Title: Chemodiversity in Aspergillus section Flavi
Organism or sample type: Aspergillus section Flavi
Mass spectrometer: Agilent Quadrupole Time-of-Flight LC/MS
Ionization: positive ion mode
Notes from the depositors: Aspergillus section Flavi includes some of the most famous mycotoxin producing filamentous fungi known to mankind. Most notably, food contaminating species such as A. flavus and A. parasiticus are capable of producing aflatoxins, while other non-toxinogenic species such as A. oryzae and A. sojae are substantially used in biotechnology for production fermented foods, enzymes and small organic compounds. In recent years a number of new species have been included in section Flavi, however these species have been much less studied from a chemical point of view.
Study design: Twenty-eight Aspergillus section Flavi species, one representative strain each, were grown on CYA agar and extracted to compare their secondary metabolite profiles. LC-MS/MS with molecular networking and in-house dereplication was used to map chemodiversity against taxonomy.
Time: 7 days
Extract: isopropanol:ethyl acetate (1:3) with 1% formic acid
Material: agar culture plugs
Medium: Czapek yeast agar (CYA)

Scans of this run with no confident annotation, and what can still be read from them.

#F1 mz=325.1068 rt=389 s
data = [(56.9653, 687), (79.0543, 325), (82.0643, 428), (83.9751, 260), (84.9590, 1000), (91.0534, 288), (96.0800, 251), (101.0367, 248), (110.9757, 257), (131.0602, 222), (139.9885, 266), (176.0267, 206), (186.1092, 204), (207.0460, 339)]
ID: Best ion formula, uncertain: C19H17O5+. A better scan would help confirm this. Some main peaks are unassigned, so the spectrum may be mixed.

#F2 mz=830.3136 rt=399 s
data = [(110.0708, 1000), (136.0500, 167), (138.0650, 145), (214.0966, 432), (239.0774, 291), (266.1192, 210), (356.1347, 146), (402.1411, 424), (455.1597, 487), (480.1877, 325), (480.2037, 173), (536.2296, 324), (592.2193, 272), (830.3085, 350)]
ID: Fragments with one fitting formula: 110.0708 C5H8N3+. Formula: undetermined. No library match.

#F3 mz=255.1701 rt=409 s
data = [(69.0698, 27, "C5H9+ (loss of C8H14N2O3)"), (96.0798, 19, "C6H10N+ (loss of C7H13NO3)"), (130.1228, 41, "C7H16NO+ (loss of C6H7NO2)"), (151.0869, 30, "C8H11N2O+ (loss of C5H12O2)"), (153.0653, 93, "C7H9N2O2+ (loss of C6H14O)"), (165.1037, 21), (179.1542, 42, "C11H19N2+ (loss of C2H4O3)"), (182.1051, 103, "C9H14N2O2+•"), (195.1127, 127, "C10H15N2O2+ (loss of C3H8O)"), (196.1195, 31, "C10H16N2O2+•"), (207.1501, 63), (224.1517, 66, "C12H20N2O2+•"), (225.1599, 49, "C12H21N2O2+ (loss of CH2O)"), (255.1702, 1000, "precursor")]
ID: Best ion formula, uncertain: C13H23N2O3+. This spectrum alone may not be enough to confirm it.

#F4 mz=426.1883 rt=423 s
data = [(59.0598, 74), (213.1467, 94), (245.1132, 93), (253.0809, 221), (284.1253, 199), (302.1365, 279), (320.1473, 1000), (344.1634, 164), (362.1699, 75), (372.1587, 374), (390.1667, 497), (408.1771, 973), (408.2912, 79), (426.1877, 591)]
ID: Mass differences fit H2O to 408.1771, 2 H2O to 390.1667. Fragments with one fitting formula: 59.0598 C2H7N2+. Formula: undetermined. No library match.

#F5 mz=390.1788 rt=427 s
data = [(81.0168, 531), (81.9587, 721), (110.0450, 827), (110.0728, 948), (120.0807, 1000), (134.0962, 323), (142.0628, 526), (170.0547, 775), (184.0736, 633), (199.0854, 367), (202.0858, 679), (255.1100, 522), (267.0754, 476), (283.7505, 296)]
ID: Fragments with one fitting formula: 134.0962 C9H12N+, 120.0807 C8H10N+. Formula: undetermined. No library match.

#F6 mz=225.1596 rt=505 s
data = [(41.0380, 139, "C3H5+ (loss of C9H16N2O2)"), (43.0537, 91, "C3H7+ (loss of C9H14N2O2)"), (68.0492, 205, "C4H6N+ (loss of C8H15NO2)"), (82.0649, 170, "C5H8N+ (loss of C7H13NO2)"), (95.0600, 130, "C5H7N2+ (loss of C7H14O2)"), (109.0759, 229, "C6H9N2+ (loss of C6H12O2)"), (123.0551, 186, "C6H7N2O+ (loss of C6H14O)"), (135.0550, 91), (136.0628, 235, "C7H8N2O+•"), (137.0706, 1000, "C7H9N2O+ (loss of C5H12O)"), (150.0787, 100, "C8H10N2O+•"), (151.0861, 219, "C8H11N2O+ (loss of C4H10O)"), (163.0858, 120, "C9H11N2O+ (loss of C3H10O)"), (193.1334, 147, "C11H17N2O+ (loss of CH4O)")]
ID: C12H21N2O2+; most likely C12H20N2O2 as [M+H]+. No structure assigned.
Ranked candidates for C12H20N2O2 [M+H]+: Aspergillic acid, CCC(C)c1cnc(CC(C)C)c(=O)n1O 0.50; 3,6-di(butan-2-yl)-1-hydroxypyrazin-2-one, CCC(C)c1ncc(C(C)CC)n(O)c1=O 0.09; not listed 0.41

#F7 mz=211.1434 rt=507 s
data = [(41.0380, 248, "C3H5+ (loss of C8H14N2O2)"), (54.0331, 240, "C3H4N+ (loss of C8H15NO2)"), (55.0535, 288, "C4H7+ (loss of C7H12N2O2)"), (65.0385, 288, "C5H5+ (loss of C6H14N2O2)"), (77.0376, 291, "C6H5+ (loss of C5H14N2O2)"), (91.0542, 241, "C7H7+ (loss of C4H12N2O2)"), (95.0602, 409, "C5H7N2+ (loss of C6H12O2)"), (108.0678, 928, "C6H8N2+•"), (108.0793, 416), (109.0771, 340), (121.0760, 270, "C7H9N2+ (loss of C4H10O2)"), (122.0845, 459, "C7H10N2+•"), (123.0921, 1000, "C7H11N2+ (loss of C4H8O2)"), (151.0849, 270)]
ID: Best ion formula, uncertain: C11H19N2O2+.

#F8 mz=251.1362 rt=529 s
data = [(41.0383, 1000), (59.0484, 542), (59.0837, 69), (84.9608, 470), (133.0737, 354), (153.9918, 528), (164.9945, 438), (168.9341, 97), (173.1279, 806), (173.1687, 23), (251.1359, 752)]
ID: Fragments with one fitting formula: 173.1279 C8H17N2O2+, 59.0484 C3H7O+, 41.0383 C3H5+. Formula: undetermined. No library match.

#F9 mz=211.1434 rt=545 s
data = [(42.0333, 169, "C2H4N+ (loss of C9H15NO2)"), (43.0533, 120, "C3H7+ (loss of C8H12N2O2)"), (55.0533, 125, "C4H7+ (loss of C7H12N2O2)"), (68.0501, 196, "C4H6N+ (loss of C7H13NO2)"), (81.0693, 131, "C6H9+ (loss of C5H10N2O2)"), (82.0653, 189, "C5H8N+ (loss of C6H11NO2)"), (108.0672, 209, "C6H8N2+•"), (121.0764, 192, "C7H9N2+ (loss of C4H10O2)"), (123.0918, 1000, "C7H11N2+ (loss of C4H8O2)"), (137.0706, 543, "C7H9N2O+ (loss of C4H10O)"), (149.0701, 414, "C8H9N2O+ (loss of C3H10O)"), (151.0856, 286, "C8H11N2O+ (loss of C3H8O)"), (163.0844, 143), (165.1006, 210)]
ID: C11H19N2O2+; most likely C11H18N2O2 as [M+H]+. No structure assigned.

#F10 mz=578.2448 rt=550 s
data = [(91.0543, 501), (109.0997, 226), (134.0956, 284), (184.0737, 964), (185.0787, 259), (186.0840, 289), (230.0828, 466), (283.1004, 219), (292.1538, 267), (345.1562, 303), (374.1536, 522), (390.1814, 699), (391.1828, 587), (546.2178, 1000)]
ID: Mass differences fit CH4O to 546.2178. Fragments with one fitting formula: 134.0956 C9H12N+, 91.0543 C7H7+. Formula: undetermined. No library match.

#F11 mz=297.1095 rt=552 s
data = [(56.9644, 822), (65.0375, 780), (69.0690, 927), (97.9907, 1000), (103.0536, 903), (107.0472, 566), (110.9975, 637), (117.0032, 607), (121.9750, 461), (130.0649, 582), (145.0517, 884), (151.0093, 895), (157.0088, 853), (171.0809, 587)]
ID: Fragments with one fitting formula: 130.0649 C9H8N+, 103.0536 C8H7+, 69.0690 C5H9+. Formula: undetermined. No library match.

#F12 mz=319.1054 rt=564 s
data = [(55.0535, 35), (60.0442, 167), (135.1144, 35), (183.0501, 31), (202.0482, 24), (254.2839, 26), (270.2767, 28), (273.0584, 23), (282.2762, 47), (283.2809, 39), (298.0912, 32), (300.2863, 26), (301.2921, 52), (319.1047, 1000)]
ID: Fragments with one fitting formula: 60.0442 C2H6NO+, 55.0535 C4H7+. Formula: undetermined. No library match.

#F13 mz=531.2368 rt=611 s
data = [(82.0267, 59, "C2H5NNaO+"), (120.0796, 109, "C8H10N+"), (134.0961, 127, "C9H12N+"), (156.0781, 73, "C9H11NNa+"), (184.0749, 127, "C12H10NO+"), (202.0824, 57), (230.0791, 238), (235.0830, 65), (241.0941, 90, "C12H14N2NaO2+"), (276.1038, 58), (283.1063, 429, "C16H15N2O3+"), (342.1543, 116), (432.2032, 66, "C27H27N3NaO+ (loss of C4H5NO2)"), (531.2367, 1000, "precursor")]
ID: Best ion formula, uncertain: C31H32N4NaO3+.
Ranked candidates for C31H32N4O3 [M+Na]+: Miyakamide A1, CC(=O)NC(Cc1ccccc1)C(=O)N(C)C(Cc1ccccc1)C(=O)NC=Cc1c[nH]c2ccccc12 0.39; not listed 0.61

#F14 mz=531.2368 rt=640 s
data = [(95.0339, 85), (134.0963, 153, "C9H12N+"), (142.0612, 48, "C5H8N3O2+"), (184.0722, 84), (185.0819, 51, "C10H9N4+"), (194.0788, 47, "C8H13NNaO3+"), (207.0508, 102, "C8H7N4O3+"), (230.0782, 288, "C11H13NNaO3+"), (255.1117, 90, "C15H15N2O2+"), (282.0979, 48, "C14H15N2NaO3+•"), (283.1046, 222, "C14H16N2NaO3+"), (342.1559, 102, "C20H21N3NaO+ (loss of C11H11NO2)"), (373.1512, 104, "C21H22N2NaO3+ (loss of C10H10N2)"), (531.2354, 1000, "precursor")]
ID: Likely Miyakamide A1, CC(=O)NC(Cc1ccccc1)C(=O)N(C)C(Cc1ccccc1)C(=O)NC=Cc1c[nH]c2ccccc12 or a close isomer (C31H32N4O3, [M+Na]+).
Ranked candidates for C31H32N4O3 [M+Na]+: Miyakamide A1, CC(=O)NC(Cc1ccccc1)C(=O)N(C)C(Cc1ccccc1)C(=O)NC=Cc1c[nH]c2ccccc12 0.71; not listed 0.29

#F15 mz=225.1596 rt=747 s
data = [(41.0383, 107, "C3H5+ (loss of C9H16N2O2)"), (42.0330, 98, "C2H4N+ (loss of C10H17NO2)"), (68.0493, 198, "C4H6N+ (loss of C8H15NO2)"), (79.0542, 111, "C6H7+ (loss of C6H14N2O2)"), (81.0439, 97, "C4H5N2+ (loss of C8H16O2)"), (95.0599, 113, "C5H7N2+ (loss of C7H14O2)"), (97.0883, 106), (108.0681, 123, "C6H8N2+•"), (109.0761, 180, "C6H9N2+ (loss of C6H12O2)"), (123.0549, 182, "C6H7N2O+ (loss of C6H14O)"), (137.0706, 1000, "C7H9N2O+ (loss of C5H12O)"), (150.0788, 109, "C8H10N2O+•"), (164.0933, 152, "C9H12N2O+•"), (193.1342, 133)]
ID: C12H21N2O2+; most likely C12H20N2O2 as [M+H]+. No structure assigned.
Ranked candidates for C12H20N2O2 [M+H]+: Aspergillic acid, CCC(C)c1cnc(CC(C)C)c(=O)n1O 0.50; 3,6-di(butan-2-yl)-1-hydroxypyrazin-2-one, CCC(C)c1ncc(C(C)CC)n(O)c1=O 0.09; not listed 0.41

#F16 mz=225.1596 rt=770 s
data = [(68.0493, 253, "C4H6N+ (loss of C8H15NO2)"), (95.0593, 195, "C5H7N2+ (loss of C7H14O2)"), (96.0823, 149), (107.0590, 171), (108.0679, 176, "C6H8N2+•"), (109.0759, 399, "C6H9N2+ (loss of C6H12O2)"), (121.0766, 182, "C7H9N2+ (loss of C5H12O2)"), (123.0545, 226, "C6H7N2O+ (loss of C6H14O)"), (136.0621, 296, "C7H8N2O+•"), (137.0710, 1000, "C7H9N2O+ (loss of C5H12O)"), (149.0714, 261), (151.0862, 206, "C8H11N2O+ (loss of C4H10O)"), (163.0865, 146, "C9H11N2O+ (loss of C3H10O)"), (164.0933, 241, "C9H12N2O+•")]
ID: C12H21N2O2+; most likely C12H20N2O2 as [M+H]+. No structure assigned.
Ranked candidates for C12H20N2O2 [M+H]+: Aspergillic acid, CCC(C)c1cnc(CC(C)C)c(=O)n1O 0.50; 3,6-di(butan-2-yl)-1-hydroxypyrazin-2-one, CCC(C)c1ncc(C(C)CC)n(O)c1=O 0.09; not listed 0.41

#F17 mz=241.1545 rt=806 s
data = [(41.0384, 159, "C3H5+"), (55.0549, 175, "C4H7+ (loss of C8H14N2O3)"), (80.0494, 291, "C5H6N+ (loss of C7H15NO3)"), (81.0445, 1000, "C4H5N2+ (loss of C8H16O3)"), (81.0694, 120, "C6H9+ (loss of C6H12N2O3)"), (82.0526, 222), (94.0644, 208, "C6H8N+ (loss of C6H13NO3)"), (108.0448, 112, "C6H6NO+ (loss of C6H15NO2)"), (109.0396, 205, "C5H5N2O+ (loss of C7H16O2)"), (109.0752, 113, "C6H9N2+ (loss of C6H12O3)"), (110.0470, 781, "C5H6N2O+•"), (123.0541, 194, "C6H7N2O+ (loss of C6H14O2)"), (137.0712, 422, "C7H9N2O+ (loss of C5H12O2)"), (191.1170, 118, "C11H15N2O+ (loss of CH6O2)")]
ID: C12H21N2O3+; most likely C12H20N2O3 as [M+H]+. No structure assigned.
Ranked candidates for C12H20N2O3 [M+H]+: CCC(C)(O)c1cnc(CC(C)C)c(=O)n1O 0.23; Neohydroxyaspergillic Acid, CC(C)Cc1ncc(C(O)C(C)C)n(O)c1=O 0.19; not listed 0.58

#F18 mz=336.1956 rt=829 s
data = [(81.0697, 79, "C6H9+"), (121.0635, 34), (200.0700, 989, "C12H10NO2+ (loss of C10H16)"), (214.0866, 196, "C13H12NO2+ (loss of C9H14)"), (224.0723, 36), (225.0761, 46), (228.1024, 66, "C14H14NO2+ (loss of C8H12)"), (238.0815, 41), (242.1174, 138, "C15H16NO2+ (loss of C7H10)"), (252.1017, 34), (254.1179, 47, "C16H16NO2+ (loss of C6H10)"), (268.1332, 42, "C17H18NO2+ (loss of C5H8)"), (280.1338, 122, "C18H18NO2+ (loss of C4H8)"), (336.1962, 1000, "precursor")]
ID: [M+H]+ of C22H25NO2; best candidate, uncertain: CC=CC1Oc2c(-c3ccccc3)c[nH]c(=O)c2C2C(C)CCCC12.
Ranked candidates for C22H25NO2 [M+H]+: CC=CC1Oc2c(-c3ccccc3)c[nH]c(=O)c2C2C(C)CCCC12 0.57; CC1CCCC2C=CC(C)C3(C(=O)NC=C(c4ccccc4)C3=O)C12 0.03; not listed 0.40

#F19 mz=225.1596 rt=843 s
data = [(41.0382, 175, "C3H5+ (loss of C9H16N2O2)"), (43.0536, 143, "C3H7+ (loss of C9H14N2O2)"), (68.0490, 111, "C4H6N+ (loss of C8H15NO2)"), (80.0497, 122, "C5H6N+ (loss of C7H15NO2)"), (95.0601, 119, "C5H7N2+ (loss of C7H14O2)"), (108.0681, 140, "C6H8N2+•"), (109.0759, 352, "C6H9N2+ (loss of C6H12O2)"), (123.0549, 207, "C6H7N2O+ (loss of C6H14O)"), (136.0630, 223, "C7H8N2O+•"), (137.0708, 1000, "C7H9N2O+ (loss of C5H12O)"), (149.0703, 203), (150.0776, 159, "C8H10N2O+•"), (151.0864, 132, "C8H11N2O+ (loss of C4H10O)"), (164.0934, 179, "C9H12N2O+•")]
ID: C12H21N2O2+; most likely C12H20N2O2 as [M+H]+. No structure assigned.
Ranked candidates for C12H20N2O2 [M+H]+: Aspergillic acid, CCC(C)c1cnc(CC(C)C)c(=O)n1O 0.50; 3,6-di(butan-2-yl)-1-hydroxypyrazin-2-one, CCC(C)c1ncc(C(C)CC)n(O)c1=O 0.09; not listed 0.41

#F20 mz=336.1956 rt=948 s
data = [(89.0613, 31), (156.0462, 24), (200.0700, 636, "C12H10NO2+ (loss of C10H16)"), (214.0855, 297, "C13H12NO2+ (loss of C9H14)"), (228.1004, 122, "C14H14NO2+ (loss of C8H12)"), (240.1003, 27, "C15H14NO2+ (loss of C7H12)"), (254.1139, 60), (256.1301, 89), (266.1161, 41, "C17H16NO2+ (loss of C5H10)"), (268.1284, 24), (282.1498, 61), (319.0695, 67), (334.1390, 21), (336.1952, 1000, "precursor")]
ID: [M+H]+ of C22H25NO2; best candidate, uncertain: CC=CC1Oc2c(-c3ccccc3)c[nH]c(=O)c2C2C(C)CCCC12.
Ranked candidates for C22H25NO2 [M+H]+: CC=CC1Oc2c(-c3ccccc3)c[nH]c(=O)c2C2C(C)CCCC12 0.57; CC1CCCC2C=CC(C)C3(C(=O)NC=C(c4ccccc4)C3=O)C12 0.03; not listed 0.40

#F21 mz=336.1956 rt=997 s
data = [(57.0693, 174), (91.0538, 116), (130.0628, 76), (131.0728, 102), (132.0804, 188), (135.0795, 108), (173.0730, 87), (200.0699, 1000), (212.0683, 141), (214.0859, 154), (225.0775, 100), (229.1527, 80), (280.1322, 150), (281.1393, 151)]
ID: Mass differences fit C4H8 to 280.1322. Tentative formulas, best first: C22H26NO2+ 0.88. The first would be C22H25NO2 as [M+H]+. Assuming C22H26NO2+: peaks explained: 280.1322 C18H18NO2+, 214.0859 C13H12NO2+, 200.0699 C12H10NO2+, 135.0795 C9H11O+, 132.0804 C9H10N+, 91.0538 C7H7+, 57.0693 C4H9+. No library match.

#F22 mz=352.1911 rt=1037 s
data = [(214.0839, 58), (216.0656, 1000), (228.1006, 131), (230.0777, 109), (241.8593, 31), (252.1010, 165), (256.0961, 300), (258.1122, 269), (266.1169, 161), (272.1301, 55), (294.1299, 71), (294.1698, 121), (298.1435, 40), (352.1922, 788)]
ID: Tentative formulas, best first: C22H26NO3+ 0.58. Assuming C22H26NO3+: fragments: 298.1435 C18H20NO3+, 266.1169 C17H16NO2+, 258.1122 C15H16NO3+, 256.0961 C15H14NO3+, 252.1010 C16H14NO2+, 228.1006 C14H14NO2+, 216.0656 C12H10NO3+. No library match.
